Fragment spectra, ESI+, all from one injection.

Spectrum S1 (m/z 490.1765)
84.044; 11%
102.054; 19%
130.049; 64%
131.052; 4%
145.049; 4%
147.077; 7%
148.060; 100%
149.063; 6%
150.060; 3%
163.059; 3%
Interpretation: Probably not a sample metabolite as such: magnesium adduct ion, MgC17H30N4O11+. Estimated probability 0.56. Elutes at 18 s.

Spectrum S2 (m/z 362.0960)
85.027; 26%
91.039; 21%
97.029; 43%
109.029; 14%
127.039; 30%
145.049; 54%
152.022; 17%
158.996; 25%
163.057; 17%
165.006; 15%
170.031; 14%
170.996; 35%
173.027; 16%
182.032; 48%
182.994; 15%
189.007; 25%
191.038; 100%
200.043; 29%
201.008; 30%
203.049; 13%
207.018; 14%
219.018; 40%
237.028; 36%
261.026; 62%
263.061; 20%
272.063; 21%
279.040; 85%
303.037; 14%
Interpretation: Precursor loses C6H10O5 to 200.043, C6H12O6 to 182.032. Low-mass fragments fit 127.039 C6H7O3+, 97.029 C5H5O2+, 91.039 C3H7O3+. No confident formula. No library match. Elutes at 23 s.

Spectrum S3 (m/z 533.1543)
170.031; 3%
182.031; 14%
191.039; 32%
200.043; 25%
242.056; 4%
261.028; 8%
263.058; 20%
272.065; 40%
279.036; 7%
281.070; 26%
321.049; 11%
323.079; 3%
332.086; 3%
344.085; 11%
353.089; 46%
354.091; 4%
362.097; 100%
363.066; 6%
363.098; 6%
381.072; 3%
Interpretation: Precursor loses C6H12O6 to 353.089. Ranked ion formulas (unconfirmed): C20H29N4O11S+ (98% of fragment height). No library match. Elutes at 24 s.

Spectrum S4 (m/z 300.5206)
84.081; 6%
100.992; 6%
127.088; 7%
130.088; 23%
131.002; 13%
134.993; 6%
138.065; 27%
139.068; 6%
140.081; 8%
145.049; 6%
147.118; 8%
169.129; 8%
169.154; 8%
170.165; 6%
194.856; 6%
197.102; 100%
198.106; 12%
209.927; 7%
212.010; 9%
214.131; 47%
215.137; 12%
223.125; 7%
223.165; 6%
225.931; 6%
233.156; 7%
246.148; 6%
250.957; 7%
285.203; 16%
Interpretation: Low-mass fragments fit 84.081 C5H10N+. No confident formula. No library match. Elutes at 171 s.

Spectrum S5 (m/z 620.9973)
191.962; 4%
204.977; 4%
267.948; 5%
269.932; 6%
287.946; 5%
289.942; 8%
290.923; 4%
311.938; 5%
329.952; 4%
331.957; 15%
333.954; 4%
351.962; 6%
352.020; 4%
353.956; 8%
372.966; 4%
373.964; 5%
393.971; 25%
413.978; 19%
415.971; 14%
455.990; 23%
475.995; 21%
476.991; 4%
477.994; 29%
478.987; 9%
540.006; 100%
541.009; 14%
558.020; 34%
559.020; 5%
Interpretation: Likely inorganic or metal-containing ion. Estimated probability 0.80. Elutes at 186 s.

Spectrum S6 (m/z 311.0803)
92.049; 5% (C6H6N+)
108.044; 42% (C6H6NO+)
109.047; 3%
127.050; 6% (C5H7N2O2+ (C7H8N2O2S lost))
141.053; 10%
154.061; 13% (C6H8N3O2+ (C6H7NO2S lost))
155.068; 7%
156.010; 35% (C6H6NO2S+ (C6H9N3O2 lost))
156.076; 100% (C6H10N3O2+ (C6H5NO2S lost))
157.047; 3%
157.078; 10%
173.058; 12% (C9H7N3O+•)
218.023; 13% (C6H8N3O4S+ (C6H7N lost))
230.079; 6%
245.102; 18% (C12H13N4O2+ (H2O2S lost))
311.081; 23% (C12H15N4O4S+ (precursor))
Interpretation: Likely Sulfadimethoxine, COc1cc(NS(=O)(=O)c2ccc(N)cc2)nc(OC)n1 (C12H14N4O4S, [M+H]+). Estimated probability 0.78. Elutes at 231 s.
Ranked candidates for C12H14N4O4S [M+H]+: Sulfadimethoxine, COc1cc(NS(=O)(=O)c2ccc(N)cc2)nc(OC)n1, p=0.78; sulphamoprine, COc1cc(OC)nc(NS(=O)(=O)c2ccc(N)cc2)n1, p=0.09; Sulfadoxine, COc1ncnc(NS(=O)(=O)c2ccc(N)cc2)c1OC, p=0.05; not listed, p=0.08

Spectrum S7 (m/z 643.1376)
173.021; 3%
183.116; 4% (C14H15+)
241.011; 3%
311.077; 4%
333.063; 100%
334.067; 23%
335.065; 6%
365.104; 3%
399.185; 4%
437.448; 3%
442.516; 3%
447.007; 4%
461.979; 3%
466.962; 4%
492.975; 3%
507.291; 4%
517.945; 3%
Interpretation: Best ion formula, uncertain: C24H28N8NaO8S2+. Estimated probability 0.79. Elutes at 232 s.

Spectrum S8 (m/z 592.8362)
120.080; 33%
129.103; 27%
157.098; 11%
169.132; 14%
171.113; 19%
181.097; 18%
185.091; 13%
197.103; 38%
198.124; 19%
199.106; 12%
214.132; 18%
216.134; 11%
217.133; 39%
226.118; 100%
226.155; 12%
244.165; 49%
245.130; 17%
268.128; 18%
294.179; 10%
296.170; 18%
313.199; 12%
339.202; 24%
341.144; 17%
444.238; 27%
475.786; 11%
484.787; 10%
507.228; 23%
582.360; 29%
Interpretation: Low-mass fragments fit 120.080 C8H10N+. Possible markers: 120.080 (phenylalanine immonium). No confident formula. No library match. Elutes at 239 s.

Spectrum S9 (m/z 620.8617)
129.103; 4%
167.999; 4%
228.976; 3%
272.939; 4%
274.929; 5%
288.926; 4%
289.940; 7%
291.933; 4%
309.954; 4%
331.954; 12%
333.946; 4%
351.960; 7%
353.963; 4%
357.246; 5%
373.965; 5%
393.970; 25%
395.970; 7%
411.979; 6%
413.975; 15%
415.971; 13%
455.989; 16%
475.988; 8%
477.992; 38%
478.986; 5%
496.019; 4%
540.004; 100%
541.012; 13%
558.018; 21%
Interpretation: Likely inorganic or metal-containing ion. Estimated probability 0.80. Elutes at 255 s.

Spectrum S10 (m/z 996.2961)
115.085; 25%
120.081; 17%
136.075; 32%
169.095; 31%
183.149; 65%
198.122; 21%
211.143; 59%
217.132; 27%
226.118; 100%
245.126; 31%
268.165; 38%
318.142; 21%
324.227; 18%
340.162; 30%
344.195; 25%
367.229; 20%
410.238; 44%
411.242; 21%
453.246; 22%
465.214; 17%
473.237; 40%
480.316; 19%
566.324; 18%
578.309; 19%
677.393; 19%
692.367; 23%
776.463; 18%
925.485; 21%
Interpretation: Low-mass fragments fit 120.081 C8H10N+. Possible markers: 120.081 (phenylalanine immonium). No confident formula. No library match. Elutes at 280 s.

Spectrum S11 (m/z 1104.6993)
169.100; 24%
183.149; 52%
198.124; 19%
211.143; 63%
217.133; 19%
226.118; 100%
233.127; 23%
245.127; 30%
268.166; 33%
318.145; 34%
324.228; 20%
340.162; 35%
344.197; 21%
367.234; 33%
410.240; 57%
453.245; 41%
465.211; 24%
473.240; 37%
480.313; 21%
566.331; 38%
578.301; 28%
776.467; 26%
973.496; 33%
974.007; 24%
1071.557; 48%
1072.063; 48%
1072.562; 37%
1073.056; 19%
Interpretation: Low-mass fragments fit 169.100 C13H13+. No confident formula. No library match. Elutes at 284 s.

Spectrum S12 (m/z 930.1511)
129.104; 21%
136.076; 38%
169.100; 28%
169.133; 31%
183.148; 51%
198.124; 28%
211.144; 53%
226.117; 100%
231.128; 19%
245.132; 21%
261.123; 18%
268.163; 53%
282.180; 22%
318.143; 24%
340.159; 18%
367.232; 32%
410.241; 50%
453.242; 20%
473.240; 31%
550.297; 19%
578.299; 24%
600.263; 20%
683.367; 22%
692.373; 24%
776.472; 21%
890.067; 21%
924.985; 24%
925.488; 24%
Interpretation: Low-mass fragments fit 169.100 C13H13+, 136.076 C8H10NO+. Possible markers: 136.076 (tyrosine immonium). No confident formula. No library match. Elutes at 284 s.

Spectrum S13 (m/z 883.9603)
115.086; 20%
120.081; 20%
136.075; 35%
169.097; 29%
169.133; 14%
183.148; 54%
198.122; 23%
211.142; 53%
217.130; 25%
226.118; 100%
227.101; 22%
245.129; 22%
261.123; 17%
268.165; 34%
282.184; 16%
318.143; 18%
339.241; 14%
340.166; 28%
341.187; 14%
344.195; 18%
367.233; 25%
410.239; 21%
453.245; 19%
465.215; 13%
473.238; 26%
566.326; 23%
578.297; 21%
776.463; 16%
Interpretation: Low-mass fragments fit 169.097 C8H13N2O2+, 120.081 C8H10N+, 115.086 C5H11N2O+. Possible markers: 120.081 (phenylalanine immonium). No confident formula. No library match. Elutes at 285 s.

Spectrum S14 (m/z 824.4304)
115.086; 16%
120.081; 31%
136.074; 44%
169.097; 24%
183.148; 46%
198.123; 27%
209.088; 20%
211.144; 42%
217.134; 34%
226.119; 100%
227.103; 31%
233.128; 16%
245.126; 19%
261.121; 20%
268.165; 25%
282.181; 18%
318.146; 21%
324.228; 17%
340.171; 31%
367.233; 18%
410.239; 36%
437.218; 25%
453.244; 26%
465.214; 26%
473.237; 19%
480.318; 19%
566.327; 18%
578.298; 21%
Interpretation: Low-mass fragments fit 120.081 C8H10N+, 115.086 C5H11N2O+. Possible markers: 120.081 (phenylalanine immonium). No confident formula. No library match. Elutes at 287 s.

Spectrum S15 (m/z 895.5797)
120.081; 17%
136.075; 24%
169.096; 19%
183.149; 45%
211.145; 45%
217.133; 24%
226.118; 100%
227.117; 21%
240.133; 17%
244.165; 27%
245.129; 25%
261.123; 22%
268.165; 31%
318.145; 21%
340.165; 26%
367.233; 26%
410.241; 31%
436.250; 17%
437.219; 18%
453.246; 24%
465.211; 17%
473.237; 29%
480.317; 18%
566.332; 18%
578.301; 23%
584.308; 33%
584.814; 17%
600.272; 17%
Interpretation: Low-mass fragments fit 120.081 C8H10N+. Possible markers: 120.081 (phenylalanine immonium). No confident formula. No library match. Elutes at 289 s.

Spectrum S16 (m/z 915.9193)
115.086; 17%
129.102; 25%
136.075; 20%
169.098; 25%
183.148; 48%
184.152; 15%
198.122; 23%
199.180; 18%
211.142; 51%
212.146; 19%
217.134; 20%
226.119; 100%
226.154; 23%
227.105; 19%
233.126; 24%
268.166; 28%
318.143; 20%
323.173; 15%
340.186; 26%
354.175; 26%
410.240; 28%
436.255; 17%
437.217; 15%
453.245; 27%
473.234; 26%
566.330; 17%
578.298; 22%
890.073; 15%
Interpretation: Low-mass fragments fit 115.086 C5H11N2O+. No confident formula. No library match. Elutes at 289 s.

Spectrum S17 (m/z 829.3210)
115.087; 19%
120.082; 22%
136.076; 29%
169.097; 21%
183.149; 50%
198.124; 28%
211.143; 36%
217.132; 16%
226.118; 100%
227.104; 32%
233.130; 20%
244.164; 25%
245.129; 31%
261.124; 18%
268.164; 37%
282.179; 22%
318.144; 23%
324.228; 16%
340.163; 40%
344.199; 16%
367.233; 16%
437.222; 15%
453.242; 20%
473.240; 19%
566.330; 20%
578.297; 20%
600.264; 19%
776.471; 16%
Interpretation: Low-mass fragments fit 136.076 C8H10NO+, 115.087 C5H11N2O+. Possible markers: 136.076 (tyrosine immonium). No confident formula. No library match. Elutes at 293 s.

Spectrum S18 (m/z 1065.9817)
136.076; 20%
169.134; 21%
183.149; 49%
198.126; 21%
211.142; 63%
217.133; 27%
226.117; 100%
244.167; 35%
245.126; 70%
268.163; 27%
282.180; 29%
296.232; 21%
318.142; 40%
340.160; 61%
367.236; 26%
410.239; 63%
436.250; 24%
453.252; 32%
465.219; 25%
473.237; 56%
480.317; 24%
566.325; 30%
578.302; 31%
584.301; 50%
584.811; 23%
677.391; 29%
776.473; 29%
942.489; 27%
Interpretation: Low-mass fragments fit 169.134 C9H17N2O+, 136.076 C8H10NO+. Possible markers: 136.076 (tyrosine immonium). No confident formula. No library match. Elutes at 294 s.

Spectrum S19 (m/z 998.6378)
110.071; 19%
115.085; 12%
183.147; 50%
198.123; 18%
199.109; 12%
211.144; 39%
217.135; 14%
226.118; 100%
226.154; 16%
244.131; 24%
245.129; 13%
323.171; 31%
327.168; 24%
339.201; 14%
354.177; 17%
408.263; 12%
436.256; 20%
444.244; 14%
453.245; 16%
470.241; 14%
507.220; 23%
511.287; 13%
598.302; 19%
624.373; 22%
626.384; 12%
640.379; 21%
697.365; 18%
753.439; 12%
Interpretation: Low-mass fragments fit 115.085 C5H11N2O+. No confident formula. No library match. Elutes at 301 s.

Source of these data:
Organism or sample type: Homo sapiens
Instrument: maXis
Study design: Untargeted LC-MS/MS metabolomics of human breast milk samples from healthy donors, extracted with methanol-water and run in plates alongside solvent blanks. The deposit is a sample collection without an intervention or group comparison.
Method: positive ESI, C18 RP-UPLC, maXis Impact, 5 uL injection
Material: breast milk
Extract: methanol-water (4:1)
Clinical group: healthy
Tags: breast milk, GNPS, SEED CMI
Repository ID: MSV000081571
